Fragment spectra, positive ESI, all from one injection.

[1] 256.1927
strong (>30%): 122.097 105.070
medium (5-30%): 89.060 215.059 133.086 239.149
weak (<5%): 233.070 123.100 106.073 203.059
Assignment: Low-mass fragments fit 122.097 C8H12N+, 89.060 C4H9O2+. Observed at 0.7 min.

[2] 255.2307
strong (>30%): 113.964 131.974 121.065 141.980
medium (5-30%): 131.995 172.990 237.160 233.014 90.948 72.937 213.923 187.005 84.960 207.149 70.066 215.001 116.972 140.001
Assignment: No annotation. Observed at 0.5 min.

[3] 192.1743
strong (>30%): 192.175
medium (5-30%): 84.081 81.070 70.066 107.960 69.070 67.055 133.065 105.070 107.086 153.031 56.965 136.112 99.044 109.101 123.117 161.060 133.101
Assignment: Tentative composition C13H22N+. Confidence 0.83. Observed at 0.8 min.
Fragment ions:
  67.055: C5H7+
  69.070: C5H9+
  70.066: C4H8N+
  81.070: C6H9+
  84.081: C5H10N+
  105.070: C8H9+ (loss of C5H13N)
  107.086: C8H11+ (loss of C5H11N)
  109.101: C8H13+ (loss of C5H9N)
  123.117: C9H15+ (loss of C4H7N)
  136.112: C9H14N+ (loss of C4H8)
  192.175: C13H22N+ (precursor)

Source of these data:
Organism: Homo sapiens
MS platform: Q Exactive
Method: C18 positive ESI, Q Exactive
Clinical group: healthy
Material: vagina
Extract: ethanol-water (9:1)
Study: Amerindians UrbanizationGradient
Tags: feces, urine, skin, urban
Repository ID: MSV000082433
